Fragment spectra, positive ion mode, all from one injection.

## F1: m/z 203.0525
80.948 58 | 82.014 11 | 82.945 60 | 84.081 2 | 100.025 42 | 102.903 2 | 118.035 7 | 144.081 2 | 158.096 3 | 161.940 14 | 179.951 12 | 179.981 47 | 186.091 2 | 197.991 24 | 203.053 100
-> Ion formula probably C6H12NaO6+. A better scan would help confirm this. Much of the strong signal is not assigned to this ion. RT 0.6 min.

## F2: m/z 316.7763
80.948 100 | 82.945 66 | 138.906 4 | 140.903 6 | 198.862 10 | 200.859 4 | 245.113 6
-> Likely inorganic or metal-containing ion. (p = 0.80). RT 0.7 min.

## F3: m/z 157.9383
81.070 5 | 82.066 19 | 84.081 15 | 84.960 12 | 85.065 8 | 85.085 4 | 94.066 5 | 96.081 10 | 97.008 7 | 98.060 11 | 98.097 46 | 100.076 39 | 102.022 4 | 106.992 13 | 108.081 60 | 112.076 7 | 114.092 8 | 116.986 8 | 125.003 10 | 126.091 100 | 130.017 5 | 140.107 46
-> No formula scored well. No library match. RT 0.6 min.

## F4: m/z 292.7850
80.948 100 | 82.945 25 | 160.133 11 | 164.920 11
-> Likely inorganic or metal-containing ion. (p = 0.80). RT 0.7 min.

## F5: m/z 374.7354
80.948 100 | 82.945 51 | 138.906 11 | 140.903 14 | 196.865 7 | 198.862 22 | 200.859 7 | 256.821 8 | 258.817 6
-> Likely inorganic or metal-containing ion. (p = 0.80). RT 0.7 min.

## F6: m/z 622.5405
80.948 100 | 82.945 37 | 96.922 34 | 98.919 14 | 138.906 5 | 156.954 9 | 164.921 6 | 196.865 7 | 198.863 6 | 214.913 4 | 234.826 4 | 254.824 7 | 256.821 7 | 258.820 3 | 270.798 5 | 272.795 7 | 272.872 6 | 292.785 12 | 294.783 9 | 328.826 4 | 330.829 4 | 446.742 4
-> Likely inorganic or metal-containing ion. (p = 0.80). RT 0.6 min.

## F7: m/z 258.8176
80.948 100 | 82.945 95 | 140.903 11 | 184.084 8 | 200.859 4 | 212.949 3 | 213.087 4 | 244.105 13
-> Likely inorganic or metal-containing ion. (p = 0.80). RT 0.7 min.

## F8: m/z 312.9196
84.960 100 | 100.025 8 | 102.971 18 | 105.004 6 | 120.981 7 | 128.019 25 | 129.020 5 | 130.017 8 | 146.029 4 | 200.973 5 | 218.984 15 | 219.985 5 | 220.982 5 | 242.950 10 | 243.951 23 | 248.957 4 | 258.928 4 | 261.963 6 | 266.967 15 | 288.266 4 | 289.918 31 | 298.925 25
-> Likely inorganic or metal-containing ion. (p = 0.65). RT 0.6 min.

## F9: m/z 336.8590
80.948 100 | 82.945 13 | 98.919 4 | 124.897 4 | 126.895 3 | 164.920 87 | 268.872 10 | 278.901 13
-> Likely inorganic or metal-containing ion. (p = 0.80). RT 0.6 min.

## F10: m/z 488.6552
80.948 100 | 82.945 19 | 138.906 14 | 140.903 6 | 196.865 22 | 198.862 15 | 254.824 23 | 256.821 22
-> Likely inorganic or metal-containing ion. (p = 0.80). RT 0.7 min.

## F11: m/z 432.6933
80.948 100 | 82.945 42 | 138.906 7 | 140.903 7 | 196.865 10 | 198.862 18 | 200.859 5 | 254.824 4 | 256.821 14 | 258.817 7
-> Likely inorganic or metal-containing ion. (p = 0.80). RT 0.6 min.

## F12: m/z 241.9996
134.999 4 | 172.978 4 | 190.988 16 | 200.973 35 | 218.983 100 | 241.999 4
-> Likely inorganic or metal-containing ion. (p = 0.80). RT 0.6 min.

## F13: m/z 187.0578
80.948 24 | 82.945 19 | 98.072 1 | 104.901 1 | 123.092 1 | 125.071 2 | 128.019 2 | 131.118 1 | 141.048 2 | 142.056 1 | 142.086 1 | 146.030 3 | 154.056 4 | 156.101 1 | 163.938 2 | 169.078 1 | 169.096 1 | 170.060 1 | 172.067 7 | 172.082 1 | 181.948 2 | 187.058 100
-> Ion formula probably C6H12NaO5+. A better scan would help confirm this. RT 0.7 min.

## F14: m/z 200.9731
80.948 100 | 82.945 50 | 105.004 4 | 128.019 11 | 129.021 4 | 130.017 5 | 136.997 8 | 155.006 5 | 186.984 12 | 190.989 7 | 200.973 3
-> Likely inorganic or metal-containing ion. A better scan would help confirm this. (p = 0.78). RT 0.6 min.

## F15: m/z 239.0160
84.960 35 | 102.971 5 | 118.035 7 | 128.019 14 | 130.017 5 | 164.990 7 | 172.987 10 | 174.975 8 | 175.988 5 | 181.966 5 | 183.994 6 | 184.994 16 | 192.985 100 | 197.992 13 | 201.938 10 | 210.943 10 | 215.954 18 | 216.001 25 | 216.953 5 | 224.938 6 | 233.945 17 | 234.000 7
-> Probably not a sample metabolite as such: calcium adduct ion, CaC8H11N2O2S+. (p = 0.64). RT 0.6 min.

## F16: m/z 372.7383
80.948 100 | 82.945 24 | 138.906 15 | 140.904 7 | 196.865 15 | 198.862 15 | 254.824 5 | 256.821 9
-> Likely inorganic or metal-containing ion. (p = 0.80). RT 0.6 min.

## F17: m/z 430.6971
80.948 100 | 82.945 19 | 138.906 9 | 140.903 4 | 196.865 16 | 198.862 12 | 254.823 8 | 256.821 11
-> Likely inorganic or metal-containing ion. (p = 0.80). RT 0.7 min.

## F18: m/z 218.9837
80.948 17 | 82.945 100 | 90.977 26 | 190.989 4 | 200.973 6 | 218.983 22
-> Likely inorganic or metal-containing ion. (p = 0.80). RT 0.6 min.

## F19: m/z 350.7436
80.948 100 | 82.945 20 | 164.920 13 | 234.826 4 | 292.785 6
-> Likely inorganic or metal-containing ion. (p = 0.80). RT 0.7 min.

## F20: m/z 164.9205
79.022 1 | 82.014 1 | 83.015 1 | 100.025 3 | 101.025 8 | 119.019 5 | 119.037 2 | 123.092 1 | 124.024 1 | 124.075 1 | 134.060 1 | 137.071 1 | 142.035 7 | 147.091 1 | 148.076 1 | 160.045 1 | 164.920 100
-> No formula scored well. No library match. RT 0.7 min.

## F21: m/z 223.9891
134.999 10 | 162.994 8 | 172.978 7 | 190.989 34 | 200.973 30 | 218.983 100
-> Likely metal adduct ion. (p = 0.58). RT 0.6 min.

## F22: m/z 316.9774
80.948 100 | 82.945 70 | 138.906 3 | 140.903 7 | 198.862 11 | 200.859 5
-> Likely inorganic or metal-containing ion. (p = 0.80). RT 0.6 min.

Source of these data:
Source given for the study: environmental samples
Instrument: Q Exactive
Setting: coastal seawater pier
Time: 20 h
Storage ph: 7
Material: seawater extracted on PPL resin
Treatment: xenobiotic mix spike
Dose: 0 ng
Data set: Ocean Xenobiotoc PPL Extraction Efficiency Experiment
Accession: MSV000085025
